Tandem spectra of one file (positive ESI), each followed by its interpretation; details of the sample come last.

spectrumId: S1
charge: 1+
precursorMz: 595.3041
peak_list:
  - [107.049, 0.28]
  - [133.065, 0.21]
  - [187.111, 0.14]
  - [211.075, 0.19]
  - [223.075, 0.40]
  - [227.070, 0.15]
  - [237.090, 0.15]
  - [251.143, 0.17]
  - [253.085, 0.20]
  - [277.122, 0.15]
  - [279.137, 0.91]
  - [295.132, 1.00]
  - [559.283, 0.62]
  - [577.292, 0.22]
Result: Losses from the precursor: 2 H2O to 559.283. Tentative formulas, best first: C30H47N2O8S+ (score 0.68, explains 96%). The first would be C30H46N2O8S as [M+H]+. If C30H47N2O8S+: assigned ions: 577.292 C30H45N2O7S+, 559.283 C30H43N2O6S+, 251.143 C18H19O+, 187.111 C13H15O+, 133.065 C9H9O+, 107.049 C7H7O+. RT = 6.7 min

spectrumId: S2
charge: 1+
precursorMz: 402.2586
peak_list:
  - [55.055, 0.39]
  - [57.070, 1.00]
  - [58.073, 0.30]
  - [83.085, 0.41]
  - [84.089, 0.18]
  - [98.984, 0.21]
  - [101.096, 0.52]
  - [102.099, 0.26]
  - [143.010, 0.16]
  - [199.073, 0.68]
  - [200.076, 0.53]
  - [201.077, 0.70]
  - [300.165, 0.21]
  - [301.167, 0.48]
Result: Fragments with one fitting formula: 101.096 C6H13O+, 83.085 C6H11+, 57.070 C4H9+, 55.055 C4H7+. RT = 6.7 min

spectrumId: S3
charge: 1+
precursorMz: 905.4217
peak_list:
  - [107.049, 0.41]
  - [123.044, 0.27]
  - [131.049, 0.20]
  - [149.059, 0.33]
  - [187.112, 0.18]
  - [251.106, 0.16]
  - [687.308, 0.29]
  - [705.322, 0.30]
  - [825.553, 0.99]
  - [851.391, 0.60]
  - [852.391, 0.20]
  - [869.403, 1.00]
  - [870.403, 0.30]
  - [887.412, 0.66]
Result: Losses from the precursor: H2O to 887.412, 2 H2O to 869.403, 3 H2O to 851.391. Fragments with one fitting formula: 123.044 C7H7O2+, 107.049 C7H7O+. RT = 6.9 min

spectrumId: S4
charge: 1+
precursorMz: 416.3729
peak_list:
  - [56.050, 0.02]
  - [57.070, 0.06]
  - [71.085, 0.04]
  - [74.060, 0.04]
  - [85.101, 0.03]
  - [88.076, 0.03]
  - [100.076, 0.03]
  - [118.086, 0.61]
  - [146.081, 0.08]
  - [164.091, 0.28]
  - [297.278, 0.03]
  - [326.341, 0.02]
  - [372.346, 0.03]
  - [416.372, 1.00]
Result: Ion C24H50NO4+, likely [M]+ of C24H50NO4; structure open. RT = 7.0 min.
Ranked candidates for C24H49NO4 [M]+: carboxymethyl-bis(2-hydroxyethyl)-octadecylazanium, CCCCCCCCCCCCCCCCCC[N+](CCO)(CCO)CC(=O)[O-] (0.18); not listed (0.82)
Fragment ions: 57.070: C4H9+; 71.085: C5H11+; 74.060: C3H8NO+; 85.101: C6H13+; 88.076: C4H10NO+; 100.076: C5H10NO+; 118.086: C5H12NO2+; 146.081: C6H12NO3+; 164.091: C6H14NO4+; 297.278: C19H37O2+; 372.346: C22H46NO3+ loss of C2H4O; 416.372: C24H50NO4+ precursor

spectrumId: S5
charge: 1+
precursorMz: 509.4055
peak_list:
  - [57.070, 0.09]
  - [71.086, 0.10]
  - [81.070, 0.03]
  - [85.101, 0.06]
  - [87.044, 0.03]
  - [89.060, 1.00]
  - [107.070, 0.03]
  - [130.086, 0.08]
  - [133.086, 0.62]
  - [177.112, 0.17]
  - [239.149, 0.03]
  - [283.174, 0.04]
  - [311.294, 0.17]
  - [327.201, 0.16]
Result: Ion C27H57O8+, likely [M+H]+ of C27H56O8; structure open. A better scan would help confirm this. RT = 7.5 min.
Ranked candidates for C27H56O8 [M+H]+: CCCCCCCCCCCCCOCCOCCOCCOCCOCCOCCOCCO (0.14); CCCCCCCCCCCC(C)OCCOCCOCCOCCOCCOCCOCCO (in silico) (0.06); CC(C)CCCCCCCCCCOCCOCCOCCOCCOCCOCCOCCO (0.03); not listed (0.77)
Fragment ions: 57.070: C4H9+; 71.086: C5H11+; 85.101: C6H13+; 327.201: C14H31O8+

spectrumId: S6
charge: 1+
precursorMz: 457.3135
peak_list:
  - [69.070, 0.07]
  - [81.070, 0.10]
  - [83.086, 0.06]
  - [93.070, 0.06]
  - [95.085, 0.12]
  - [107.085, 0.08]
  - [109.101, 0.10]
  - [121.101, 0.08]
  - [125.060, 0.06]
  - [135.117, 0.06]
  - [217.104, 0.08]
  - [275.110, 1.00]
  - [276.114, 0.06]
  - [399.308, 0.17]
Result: Fragments with one fitting formula: 135.117 C10H15+, 125.060 C7H9O2+, 121.101 C9H13+, 109.101 C8H13+, 107.085 C8H11+, 95.085 C7H11+, 93.070 C7H9+, 83.086 C6H11+, 81.070 C6H9+, 69.070 C5H9+. Tentative formulas, best first: C29H45O2S+ (score 0.08, explains 92%). RT = 7.6 min

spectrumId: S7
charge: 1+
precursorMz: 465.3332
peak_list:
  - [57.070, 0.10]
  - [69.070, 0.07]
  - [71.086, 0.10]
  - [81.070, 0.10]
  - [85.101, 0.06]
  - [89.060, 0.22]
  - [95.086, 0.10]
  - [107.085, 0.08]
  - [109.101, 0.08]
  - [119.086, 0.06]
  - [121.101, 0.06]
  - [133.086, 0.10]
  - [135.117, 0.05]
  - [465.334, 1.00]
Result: Fragments with one fitting formula: 135.117 C10H15+, 133.086 C6H13O3+, 121.101 C9H13+, 119.086 C9H11+, 109.101 C8H13+, 107.085 C8H11+, 95.086 C7H11+, 89.060 C4H9O2+, 85.101 C6H13+, 81.070 C6H9+, 71.086 C5H11+, 69.070 C5H9+, 57.070 C4H9+. Commonly read as 133.086 (polyethylene glycol unit), 89.060 (polyethylene glycol unit), though other structures fit. Tentative formulas, best first: C24H50O6P+ (score 0.43, explains 100%). RT = 7.9 min

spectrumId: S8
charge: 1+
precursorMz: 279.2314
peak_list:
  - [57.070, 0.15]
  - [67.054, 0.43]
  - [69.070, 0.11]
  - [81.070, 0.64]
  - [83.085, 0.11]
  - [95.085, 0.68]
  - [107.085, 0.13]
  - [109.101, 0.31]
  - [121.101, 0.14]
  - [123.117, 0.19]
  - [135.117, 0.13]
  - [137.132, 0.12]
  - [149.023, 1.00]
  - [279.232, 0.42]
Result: Ion formula C18H31O2+; adduct and structure open. Class: Fatty Acyls. RT = 7.9 min.
Fragment ions: 57.070: C4H9+; 67.054: C5H7+; 69.070: C5H9+; 81.070: C6H9+; 83.085: C6H11+; 95.085: C7H11+; 107.085: C8H11+; 109.101: C8H13+; 121.101: C9H13+; 123.117: C9H15+; 135.117: C10H15+; 137.132: C10H17+; 279.232: C18H31O2+ precursor

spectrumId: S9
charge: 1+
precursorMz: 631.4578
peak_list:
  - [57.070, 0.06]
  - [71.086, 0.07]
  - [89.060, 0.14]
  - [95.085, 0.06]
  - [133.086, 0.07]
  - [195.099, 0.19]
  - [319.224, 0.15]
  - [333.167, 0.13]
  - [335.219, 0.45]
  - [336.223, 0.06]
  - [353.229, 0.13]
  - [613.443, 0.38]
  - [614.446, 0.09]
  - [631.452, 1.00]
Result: Fragments with one fitting formula: 133.086 C6H13O3+, 95.085 C7H11+, 89.060 C4H9O2+, 71.086 C5H11+, 57.070 C4H9+. Commonly read as 133.086 (polyethylene glycol unit), 89.060 (polyethylene glycol unit), though other structures fit. RT = 8.1 min

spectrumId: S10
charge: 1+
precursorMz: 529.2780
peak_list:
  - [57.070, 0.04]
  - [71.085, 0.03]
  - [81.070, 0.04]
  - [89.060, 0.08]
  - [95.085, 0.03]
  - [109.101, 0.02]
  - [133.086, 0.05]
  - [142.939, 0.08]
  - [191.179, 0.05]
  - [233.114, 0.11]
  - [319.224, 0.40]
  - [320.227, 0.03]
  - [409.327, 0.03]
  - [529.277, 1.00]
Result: Fragments with one fitting formula: 133.086 C6H13O3+, 109.101 C8H13+, 95.085 C7H11+, 89.060 C4H9O2+, 81.070 C6H9+, 71.085 C5H11+, 57.070 C4H9+. Commonly read as 89.060 (polyethylene glycol unit), though other structures fit. RT = 8.1 min

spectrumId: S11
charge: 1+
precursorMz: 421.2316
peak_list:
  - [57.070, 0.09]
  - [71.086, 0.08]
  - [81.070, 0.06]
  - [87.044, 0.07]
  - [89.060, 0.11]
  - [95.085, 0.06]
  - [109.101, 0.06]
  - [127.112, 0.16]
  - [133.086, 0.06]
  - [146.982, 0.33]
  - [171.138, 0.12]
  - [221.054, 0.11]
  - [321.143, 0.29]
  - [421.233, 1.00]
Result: [M+Na]+ of C18H39O7P, probably Tri(butoxyethyl)phosphate, CCCCOCCOP(=O)(OCCOCCCC)OCCOCCCC. Class: Organic phosphoric acids and derivatives. RT = 8.1 min.
Ranked candidates for C18H39O7P [M+Na]+: Tri(butoxyethyl)phosphate, CCCCOCCOP(=O)(OCCOCCCC)OCCOCCCC (0.82); not listed (0.18)
Fragment ions: 57.070: C4H9+ from *CCCC; 71.086: C5H11+; 81.070: C6H9+; 87.044: C4H7O2+; 89.060: C4H9O2+; 95.085: C7H11+; 109.101: C8H13+; 127.112: C8H15O+; 133.086: C6H13O3+; 146.982: C2H5NaO4P+; 171.138: C10H19O2+; 221.054: C6H15NaO5P+; 321.143: C12H27NaO6P+; 421.233: C18H39NaO7P+ precursor

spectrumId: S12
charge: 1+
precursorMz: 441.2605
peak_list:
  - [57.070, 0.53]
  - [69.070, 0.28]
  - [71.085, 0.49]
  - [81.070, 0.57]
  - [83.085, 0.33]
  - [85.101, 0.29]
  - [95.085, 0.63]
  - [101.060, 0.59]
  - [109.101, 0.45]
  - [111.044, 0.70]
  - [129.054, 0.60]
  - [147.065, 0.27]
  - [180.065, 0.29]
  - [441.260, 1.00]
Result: Fragments with one fitting formula: 147.065 C6H11O4+, 129.054 C6H9O3+, 111.044 C6H7O2+, 109.101 C8H13+, 101.060 C5H9O2+, 95.085 C7H11+, 85.101 C6H13+, 83.085 C6H11+, 81.070 C6H9+, 71.085 C5H11+, 69.070 C5H9+, 57.070 C4H9+. Tentative formulas, best first: C20H42O8P+ (score 0.43, explains 96%); C22H37N2O7+ (score 0.09, explains 100%). RT = 8.2 min

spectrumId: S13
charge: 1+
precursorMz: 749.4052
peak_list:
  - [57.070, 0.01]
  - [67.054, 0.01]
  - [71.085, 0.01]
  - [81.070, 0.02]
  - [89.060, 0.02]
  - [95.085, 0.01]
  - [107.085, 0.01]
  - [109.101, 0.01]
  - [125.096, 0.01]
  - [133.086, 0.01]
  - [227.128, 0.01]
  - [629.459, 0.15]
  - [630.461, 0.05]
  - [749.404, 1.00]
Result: Fragments with one fitting formula: 133.086 C6H13O3+, 125.096 C8H13O+, 109.101 C8H13+, 107.085 C8H11+, 95.085 C7H11+, 89.060 C4H9O2+, 81.070 C6H9+, 71.085 C5H11+, 67.054 C5H7+, 57.070 C4H9+. Commonly read as 89.060 (polyethylene glycol unit), though other structures fit. RT = 8.2 min

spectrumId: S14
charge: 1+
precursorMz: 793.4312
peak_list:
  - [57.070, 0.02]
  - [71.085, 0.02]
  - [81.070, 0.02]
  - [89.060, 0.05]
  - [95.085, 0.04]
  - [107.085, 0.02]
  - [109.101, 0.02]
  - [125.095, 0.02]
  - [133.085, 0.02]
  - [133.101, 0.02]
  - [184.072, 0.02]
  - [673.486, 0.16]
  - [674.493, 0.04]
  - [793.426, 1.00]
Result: Fragments with one fitting formula: 133.101 C10H13+, 109.101 C8H13+, 107.085 C8H11+, 95.085 C7H11+, 89.060 C4H9O2+, 81.070 C6H9+, 71.085 C5H11+, 57.070 C4H9+. Commonly read as 89.060 (polyethylene glycol unit), though other structures fit. RT = 8.2 min

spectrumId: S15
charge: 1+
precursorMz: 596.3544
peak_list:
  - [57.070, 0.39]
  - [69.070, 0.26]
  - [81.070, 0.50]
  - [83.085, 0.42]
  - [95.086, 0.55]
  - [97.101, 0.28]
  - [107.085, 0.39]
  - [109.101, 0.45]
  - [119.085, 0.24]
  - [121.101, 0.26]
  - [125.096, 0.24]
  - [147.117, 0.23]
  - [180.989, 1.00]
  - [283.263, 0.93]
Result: Tentative composition C28H55NO10P+. Another ion of the same compound would help confirm this. RT = 8.3 min.
Fragment ions: 57.070: C4H9+; 69.070: C5H9+; 81.070: C6H9+; 83.085: C6H11+; 95.086: C7H11+; 97.101: C7H13+; 107.085: C8H11+; 109.101: C8H13+; 119.085: C9H11+; 121.101: C9H13+; 125.096: C8H13O+; 147.117: C11H15+; 180.989: C4H6O6P+; 283.263: C18H35O2+

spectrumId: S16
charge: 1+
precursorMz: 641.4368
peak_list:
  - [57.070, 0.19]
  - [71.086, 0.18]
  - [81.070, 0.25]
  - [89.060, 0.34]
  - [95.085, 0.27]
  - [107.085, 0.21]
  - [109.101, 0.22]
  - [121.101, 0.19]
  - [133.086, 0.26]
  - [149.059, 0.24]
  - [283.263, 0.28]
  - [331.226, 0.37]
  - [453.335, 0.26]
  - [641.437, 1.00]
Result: Tentative composition C37H62NaO7+. RT = 8.5 min.
Fragment ions: 57.070: C4H9+; 71.086: C5H11+; 81.070: C6H9+; 95.085: C7H11+; 107.085: C8H11+; 109.101: C8H13+; 121.101: C9H13+; 149.059: C9H9O2+; 283.263: C18H35O2+; 331.226: C21H31O3+; 641.437: C37H62NaO7+ precursor

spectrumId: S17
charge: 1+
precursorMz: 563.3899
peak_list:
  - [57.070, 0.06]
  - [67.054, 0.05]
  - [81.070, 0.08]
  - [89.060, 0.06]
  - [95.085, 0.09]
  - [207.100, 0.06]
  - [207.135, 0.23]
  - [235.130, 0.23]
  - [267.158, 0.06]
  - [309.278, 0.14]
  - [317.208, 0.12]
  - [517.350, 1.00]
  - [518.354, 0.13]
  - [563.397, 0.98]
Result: Fragments with one fitting formula: 95.085 C7H11+, 89.060 C4H9O2+, 81.070 C6H9+, 67.054 C5H7+, 57.070 C4H9+. RT = 8.5 min

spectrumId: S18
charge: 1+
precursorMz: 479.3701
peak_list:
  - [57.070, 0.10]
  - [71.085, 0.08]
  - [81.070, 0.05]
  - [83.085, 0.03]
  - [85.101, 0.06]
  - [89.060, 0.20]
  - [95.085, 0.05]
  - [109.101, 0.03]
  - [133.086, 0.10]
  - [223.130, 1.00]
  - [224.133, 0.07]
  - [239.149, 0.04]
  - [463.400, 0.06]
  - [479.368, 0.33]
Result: Tentative composition C27H52NaO5+. RT = 8.8 min.
Fragment ions: 57.070: C4H9+; 71.085: C5H11+; 81.070: C6H9+; 85.101: C6H13+; 95.085: C7H11+; 223.130: C11H20NaO3+; 479.368: C27H52NaO5+ precursor

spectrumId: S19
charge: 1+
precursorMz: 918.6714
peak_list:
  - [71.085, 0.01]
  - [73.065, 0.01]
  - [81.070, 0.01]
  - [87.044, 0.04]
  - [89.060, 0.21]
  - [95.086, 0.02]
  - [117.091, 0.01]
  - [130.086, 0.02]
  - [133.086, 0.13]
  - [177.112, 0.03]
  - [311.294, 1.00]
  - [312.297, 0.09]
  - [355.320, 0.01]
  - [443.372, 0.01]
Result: [M+NH4]+ of C46H92O16; probably CCCCCCCCCCCCCCCCCC(=O)OCCOCCOCCOCCOCCOCCOCCOCCOCCOCCOCCOCCOCCOCCO or a near isomer. Class: Fatty Acyls. RT = 8.8 min.
Ranked candidates for C46H92O16 [M+NH4]+: CCCCCCCCCCCCCCCCCC(=O)OCCOCCOCCOCCOCCOCCOCCOCCOCCOCCOCCOCCOCCOCCO (0.70); not listed (0.30)
Fragment ions: 89.060: C4H9O2+; 133.086: C6H13O3+; 311.294: C20H39O2+

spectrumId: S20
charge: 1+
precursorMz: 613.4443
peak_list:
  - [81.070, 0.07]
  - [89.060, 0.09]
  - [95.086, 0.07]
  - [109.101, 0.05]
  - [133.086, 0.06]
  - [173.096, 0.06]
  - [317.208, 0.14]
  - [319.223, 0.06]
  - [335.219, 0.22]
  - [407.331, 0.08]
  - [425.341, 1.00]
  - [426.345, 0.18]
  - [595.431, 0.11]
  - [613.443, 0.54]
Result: Fragments with one fitting formula: 133.086 C6H13O3+, 95.086 C7H11+, 89.060 C4H9O2+, 81.070 C6H9+. Tentative formulas, best first: C36H62NaO6+ (score 0.08, explains 88%). RT = 8.9 min

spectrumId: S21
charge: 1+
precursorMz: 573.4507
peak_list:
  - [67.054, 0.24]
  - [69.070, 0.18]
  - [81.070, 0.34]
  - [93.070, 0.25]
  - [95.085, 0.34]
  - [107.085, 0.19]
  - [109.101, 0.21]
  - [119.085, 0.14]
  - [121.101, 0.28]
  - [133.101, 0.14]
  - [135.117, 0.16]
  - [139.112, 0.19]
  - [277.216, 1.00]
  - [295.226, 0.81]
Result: Tentative composition C36H61O5+. RT = 9.0 min.
Fragment ions: 67.054: C5H7+; 69.070: C5H9+; 81.070: C6H9+; 93.070: C7H9+; 95.085: C7H11+; 107.085: C8H11+; 109.101: C8H13+; 119.085: C9H11+; 121.101: C9H13+; 133.101: C10H13+; 135.117: C10H15+; 139.112: C9H15O+; 277.216: C18H29O2+; 295.226: C18H31O3+

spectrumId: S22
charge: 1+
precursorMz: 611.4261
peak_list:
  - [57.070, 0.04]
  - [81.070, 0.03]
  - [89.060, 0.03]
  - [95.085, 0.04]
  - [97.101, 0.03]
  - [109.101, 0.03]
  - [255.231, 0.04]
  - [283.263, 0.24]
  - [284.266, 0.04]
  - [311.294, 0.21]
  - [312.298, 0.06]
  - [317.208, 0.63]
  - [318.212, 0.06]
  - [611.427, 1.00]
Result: Fragments with one fitting formula: 109.101 C8H13+, 95.085 C7H11+, 81.070 C6H9+, 57.070 C4H9+. RT = 9.1 min

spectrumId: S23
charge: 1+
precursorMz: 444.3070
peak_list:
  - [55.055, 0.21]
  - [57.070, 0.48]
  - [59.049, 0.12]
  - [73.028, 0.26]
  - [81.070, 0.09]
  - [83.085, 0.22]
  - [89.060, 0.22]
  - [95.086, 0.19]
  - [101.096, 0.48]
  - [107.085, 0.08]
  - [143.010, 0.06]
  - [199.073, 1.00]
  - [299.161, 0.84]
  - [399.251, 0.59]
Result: Ion C20H47NO7P+, likely [M+NH4]+ of C20H43O7P; structure open. RT = 9.4 min.
Fragment ions: 55.055: C4H7+; 57.070: C4H9+; 59.049: C3H7O+; 73.028: C3H5O2+; 81.070: C6H9+; 83.085: C6H11+; 89.060: C4H9O2+; 95.086: C7H11+; 101.096: C6H13O+; 107.085: C8H11+; 143.010: C2H8O5P+; 199.073: C6H16O5P+; 299.161: C12H28O6P+; 399.251: C18H40O7P+ loss of C2H7N

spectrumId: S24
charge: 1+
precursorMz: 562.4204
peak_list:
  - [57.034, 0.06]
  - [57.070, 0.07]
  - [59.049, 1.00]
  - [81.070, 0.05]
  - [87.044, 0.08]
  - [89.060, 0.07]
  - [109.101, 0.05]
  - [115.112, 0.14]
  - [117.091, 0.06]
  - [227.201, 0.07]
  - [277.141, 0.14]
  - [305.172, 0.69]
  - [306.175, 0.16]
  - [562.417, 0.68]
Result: Fragments with one fitting formula: 117.091 C6H13O2+, 115.112 C7H15O+, 109.101 C8H13+, 89.060 C4H9O2+, 87.044 C4H7O2+, 81.070 C6H9+, 59.049 C3H7O+, 57.070 C4H9+, 57.034 C3H5O+. RT = 9.6 min

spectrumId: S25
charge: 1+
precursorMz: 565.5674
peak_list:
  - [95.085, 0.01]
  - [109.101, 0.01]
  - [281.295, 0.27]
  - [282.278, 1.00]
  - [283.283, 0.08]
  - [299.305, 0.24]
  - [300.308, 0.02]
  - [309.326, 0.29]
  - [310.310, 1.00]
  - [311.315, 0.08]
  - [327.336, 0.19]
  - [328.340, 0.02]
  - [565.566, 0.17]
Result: [M+H]+ of C36H72N2O2; probably N-[2-(hexadecanoylamino)ethyl]octadecanamide, CCCCCCCCCCCCCCCCCC(=O)NCCNC(=O)CCCCCCCCCCCCCCC or a near isomer. Class: Fatty Acyls. RT = 10.0 min.
Ranked candidates for C36H72N2O2 [M+H]+: N-[2-(hexadecanoylamino)ethyl]octadecanamide, CCCCCCCCCCCCCCCCCC(=O)NCCNC(=O)CCCCCCCCCCCCCCC (0.73); not listed (0.27)
Fragment ions: 281.295: C18H37N2+; 282.278: C18H36NO+; 299.305: C18H39N2O+; 309.326: C20H41N2+; 310.310: C20H40NO+; 327.336: C20H43N2O+; 565.566: C36H73N2O2+ precursor

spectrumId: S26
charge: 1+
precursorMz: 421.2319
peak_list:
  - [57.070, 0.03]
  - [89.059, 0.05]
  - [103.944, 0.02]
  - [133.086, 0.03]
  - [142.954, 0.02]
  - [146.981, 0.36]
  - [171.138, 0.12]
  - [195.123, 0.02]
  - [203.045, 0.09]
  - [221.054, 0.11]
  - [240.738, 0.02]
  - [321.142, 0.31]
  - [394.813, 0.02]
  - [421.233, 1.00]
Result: [M+Na]+ of C18H39O7P, probably Tri(butoxyethyl)phosphate, CCCCOCCOP(=O)(OCCOCCCC)OCCOCCCC. Class: Organic phosphoric acids and derivatives. RT = 10.6 min.
Ranked candidates for C18H39O7P [M+Na]+: Tri(butoxyethyl)phosphate, CCCCOCCOP(=O)(OCCOCCCC)OCCOCCCC (0.87); not listed (0.13)
Fragment ions: 57.070: C4H9+ from *CCCC; 89.059: C4H9O2+; 133.086: C6H13O3+; 146.981: C2H5NaO4P+; 171.138: C10H19O2+; 203.045: C6H13NaO4P+; 221.054: C6H15NaO5P+; 321.142: C12H27NaO6P+; 421.233: C18H39NaO7P+ precursor

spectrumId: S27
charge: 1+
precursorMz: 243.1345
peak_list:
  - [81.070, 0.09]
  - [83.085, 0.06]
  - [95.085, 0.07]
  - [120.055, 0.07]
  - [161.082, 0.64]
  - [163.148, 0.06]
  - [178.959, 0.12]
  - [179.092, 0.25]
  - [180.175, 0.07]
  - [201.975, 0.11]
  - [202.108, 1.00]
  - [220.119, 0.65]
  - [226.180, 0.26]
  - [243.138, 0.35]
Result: Tentative composition C12H15N6+. Another ion of the same compound would help confirm this. RT = 10.7 min.
Fragment ions: 81.070: C6H9+; 83.085: C6H11+; 95.085: C7H11+; 120.055: C6H6N3+; 161.082: C8H9N4+ loss of C4H6N2; 202.108: C10H12N5+ loss of C2H3N

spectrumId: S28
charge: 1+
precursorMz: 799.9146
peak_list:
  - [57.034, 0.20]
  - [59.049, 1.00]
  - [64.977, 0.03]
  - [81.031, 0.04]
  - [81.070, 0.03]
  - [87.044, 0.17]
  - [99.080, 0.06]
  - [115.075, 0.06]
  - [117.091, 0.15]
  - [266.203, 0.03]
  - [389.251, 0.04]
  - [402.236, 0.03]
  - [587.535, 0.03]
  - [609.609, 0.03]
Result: Fragments with one fitting formula: 117.091 C6H13O2+, 115.075 C6H11O2+, 99.080 C6H11O+, 87.044 C4H7O2+, 59.049 C3H7O+, 57.034 C3H5O+. RT = 11.1 min

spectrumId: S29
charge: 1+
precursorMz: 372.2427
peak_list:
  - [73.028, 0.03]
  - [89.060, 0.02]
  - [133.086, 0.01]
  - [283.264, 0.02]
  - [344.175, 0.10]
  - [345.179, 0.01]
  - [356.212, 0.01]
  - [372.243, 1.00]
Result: Tentative composition C25H30N3+. RT = 11.4 min

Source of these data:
Source given for the study: built environment
Acquired on: Q Exactive
Preparation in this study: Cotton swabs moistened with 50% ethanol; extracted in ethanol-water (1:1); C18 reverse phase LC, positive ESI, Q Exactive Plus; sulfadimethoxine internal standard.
Method: C18 positive ESI Q Exactive Plus
Setting: teaching building
Extract: 50% ethanol
Material: metal surface swab
Surface location: floor_addIfOfficeOrLab
Dataset: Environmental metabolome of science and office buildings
